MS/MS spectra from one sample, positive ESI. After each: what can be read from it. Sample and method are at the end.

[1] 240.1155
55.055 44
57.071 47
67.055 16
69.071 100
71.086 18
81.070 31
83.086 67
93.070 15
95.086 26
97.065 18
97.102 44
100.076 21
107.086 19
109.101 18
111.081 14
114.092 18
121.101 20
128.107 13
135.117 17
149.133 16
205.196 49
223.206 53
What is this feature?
Best ion formula, uncertain: C13H19ClNO+. tR 551 s.
Peaks:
55.055 C4H7+
57.071 C4H9+
67.055 C5H7+
69.071 C5H9+
71.086 C5H11+
81.070 C6H9+
83.086 C6H11+
93.070 C7H9+
95.086 C7H11+
97.065 C6H9O+
97.102 C7H13+
100.076 C5H10NO+
107.086 C8H11+
109.101 C8H13+
111.081 C7H11O+
114.092 C6H12NO+
121.101 C9H13+
128.107 C7H14NO+
135.117 C10H15+
149.133 C11H17+

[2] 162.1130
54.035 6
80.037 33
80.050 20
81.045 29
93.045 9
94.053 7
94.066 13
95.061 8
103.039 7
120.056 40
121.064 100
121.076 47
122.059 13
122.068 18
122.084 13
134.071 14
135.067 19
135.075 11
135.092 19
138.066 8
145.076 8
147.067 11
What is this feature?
Ion formula C7H16NO3+; adduct and structure open. This scan alone may not settle the call. Much of the strong signal is not assigned to this ion. tR 576 s.

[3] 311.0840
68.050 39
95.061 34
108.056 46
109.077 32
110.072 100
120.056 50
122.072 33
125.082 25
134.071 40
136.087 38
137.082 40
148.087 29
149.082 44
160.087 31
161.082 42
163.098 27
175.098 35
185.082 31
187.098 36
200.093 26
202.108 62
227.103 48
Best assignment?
Fragments with one fitting formula: 109.077 C6H9N2+, 95.061 C5H7N2+, 68.050 C4H6N+. tR 643 s.

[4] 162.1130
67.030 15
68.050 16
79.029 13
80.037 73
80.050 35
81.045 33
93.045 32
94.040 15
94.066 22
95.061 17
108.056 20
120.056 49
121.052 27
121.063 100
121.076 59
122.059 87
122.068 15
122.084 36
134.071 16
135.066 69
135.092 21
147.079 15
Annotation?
Ion formula C7H16NO3+; adduct and structure open. This scan alone may not settle the call. Much of the strong signal is not assigned to this ion. tR 651 s.

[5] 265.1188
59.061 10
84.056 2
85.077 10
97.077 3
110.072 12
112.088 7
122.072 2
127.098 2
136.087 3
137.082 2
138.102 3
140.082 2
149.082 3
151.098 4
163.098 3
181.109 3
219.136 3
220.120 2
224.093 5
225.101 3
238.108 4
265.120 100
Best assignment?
Best ion formula, uncertain: C13H17N2O4+. This scan alone may not settle the call. tR 666 s.
Peaks:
59.061 C2H7N2+
85.077 C4H9N2+
97.077 C5H9N2+
122.072 C8H10O+•
136.087 C9H12O+•
137.082 C8H11NO+•
163.098 C10H13NO+•
181.109 C10H15NO2+•
220.120 C12H16N2O2+•
224.093 C11H14NO4+
225.101 C11H15NO4+•
238.108 C12H16NO4+
265.120 C13H17N2O4+ precursor

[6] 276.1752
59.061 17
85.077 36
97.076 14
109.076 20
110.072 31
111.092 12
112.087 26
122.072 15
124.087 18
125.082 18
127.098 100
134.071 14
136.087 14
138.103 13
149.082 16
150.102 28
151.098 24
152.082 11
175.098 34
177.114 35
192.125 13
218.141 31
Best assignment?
Fragments with one fitting formula: 111.092 C6H11N2+, 97.076 C5H9N2+, 85.077 C4H9N2+, 59.061 C2H7N2+. tR 667 s.

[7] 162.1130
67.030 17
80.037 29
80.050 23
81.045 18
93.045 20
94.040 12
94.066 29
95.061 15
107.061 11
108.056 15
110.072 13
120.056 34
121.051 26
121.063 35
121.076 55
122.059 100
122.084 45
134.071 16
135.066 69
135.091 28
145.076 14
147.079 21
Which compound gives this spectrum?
Ion formula C7H16NO3+; adduct and structure open. This scan alone may not settle the call. Much of the strong signal is not assigned to this ion. tR 679 s.

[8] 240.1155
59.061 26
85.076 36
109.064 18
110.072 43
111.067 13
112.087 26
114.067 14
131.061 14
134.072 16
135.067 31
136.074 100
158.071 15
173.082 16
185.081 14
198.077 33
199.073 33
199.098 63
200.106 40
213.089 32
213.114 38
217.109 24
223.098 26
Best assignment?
Likely calcium adduct ion: CaC10H20N2O2+. tR 680 s.

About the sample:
Source given for the study: chemicals
Instrument: Q Exactive Plus
Study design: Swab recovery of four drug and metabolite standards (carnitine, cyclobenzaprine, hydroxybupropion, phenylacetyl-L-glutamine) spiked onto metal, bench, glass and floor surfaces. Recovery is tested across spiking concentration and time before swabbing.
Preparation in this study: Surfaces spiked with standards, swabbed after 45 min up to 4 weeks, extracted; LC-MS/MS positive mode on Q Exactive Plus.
This injection: setting: Glass surface; time: 45 min; dose: 100 uM; material: carnitine
Dataset: Swabbing Project Massive Documents data
Keywords: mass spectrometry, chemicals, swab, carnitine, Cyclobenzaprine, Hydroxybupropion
